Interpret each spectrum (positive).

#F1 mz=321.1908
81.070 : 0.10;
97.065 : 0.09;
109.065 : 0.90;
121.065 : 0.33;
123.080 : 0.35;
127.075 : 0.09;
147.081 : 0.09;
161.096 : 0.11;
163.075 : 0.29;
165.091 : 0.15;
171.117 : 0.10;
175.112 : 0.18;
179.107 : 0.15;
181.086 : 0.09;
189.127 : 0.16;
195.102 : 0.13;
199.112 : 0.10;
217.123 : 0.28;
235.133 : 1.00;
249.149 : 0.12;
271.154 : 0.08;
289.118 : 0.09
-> Likely formula C15H28O7 ([M+H]+, ion C15H29O7+). RT 4.0 min.
Peak assignments: 81.070 = C6H9+; 97.065 = C6H9O+; 109.065 = C7H9O+; 121.065 = C8H9O+; 123.080 = C8H11O+; 127.075 = C7H11O2+; 147.081 = C10H11O+; 161.096 = C11H13O+; 163.075 = C10H11O2+; 165.091 = C10H13O2+; 171.117 = C13H15+; 175.112 = C12H15O+; 189.127 = C13H17O+; 217.123 = C14H17O2+; 235.133 = C14H19O3+ loss of CH10O4; 249.149 = C15H21O3+ loss of H8O4; 271.154 = C14H23O5+ loss of CH6O2

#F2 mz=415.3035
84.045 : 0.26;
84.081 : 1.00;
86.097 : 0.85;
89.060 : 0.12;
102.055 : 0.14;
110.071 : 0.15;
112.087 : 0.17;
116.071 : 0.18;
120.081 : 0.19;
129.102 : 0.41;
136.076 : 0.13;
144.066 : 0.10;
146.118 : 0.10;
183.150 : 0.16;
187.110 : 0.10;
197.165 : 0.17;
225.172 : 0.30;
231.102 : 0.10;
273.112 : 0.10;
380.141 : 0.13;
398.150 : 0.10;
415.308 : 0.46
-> Likely formula C19H38N6O4 ([M+H]+, ion C19H39N6O4+). This scan alone may not settle the call. RT 4.0 min.
Peak assignments: 84.045 = C4H6NO+; 84.081 = C5H10N+; 86.097 = C5H12N+; 102.055 = C4H8NO2+; 110.071 = C5H8N3+; 112.087 = C5H10N3+; 116.071 = C5H10NO2+; 120.081 = C8H10N+; 129.102 = C6H13N2O+; 136.076 = C8H10NO+; 144.066 = C6H10NO3+; 146.118 = C7H16NO2+; 183.150 = C10H19N2O+; 197.165 = C11H21N2O+; 415.308 = C19H39N6O4+ (precursor)

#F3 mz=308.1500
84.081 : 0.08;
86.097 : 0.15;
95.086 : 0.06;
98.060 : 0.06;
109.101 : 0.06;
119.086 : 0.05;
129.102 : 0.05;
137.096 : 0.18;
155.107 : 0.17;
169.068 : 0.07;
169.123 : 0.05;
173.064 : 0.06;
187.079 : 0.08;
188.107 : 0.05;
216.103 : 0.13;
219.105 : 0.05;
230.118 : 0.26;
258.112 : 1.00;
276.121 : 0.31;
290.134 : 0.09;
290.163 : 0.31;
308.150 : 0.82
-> Ion formula probably C16H22NO5+. This scan alone may not settle the call. RT 4.1 min.
Peak assignments: 84.081 = C5H10N+; 86.097 = C5H12N+; 95.086 = C7H11+; 98.060 = C5H8NO+; 109.101 = C8H13+; 119.086 = C9H11+; 137.096 = C9H13O+; 155.107 = C9H15O2+; 169.123 = C10H17O2+; 188.107 = C12H14NO+; 216.103 = C13H14NO2+ loss of C3H8O3; 230.118 = C14H16NO2+ loss of C2H6O3; 258.112 = C15H16NO3+ loss of CH6O2; 308.150 = C16H22NO5+ (precursor)

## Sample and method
Source given for the study: environmental samples
Mass spectrometer: Q Exactive
Preparation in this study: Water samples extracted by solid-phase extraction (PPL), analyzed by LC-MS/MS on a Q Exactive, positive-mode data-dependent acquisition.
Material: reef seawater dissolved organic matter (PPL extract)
Extract: solid-phase extraction (PPL)
Setting: coral reef, Moorea
Data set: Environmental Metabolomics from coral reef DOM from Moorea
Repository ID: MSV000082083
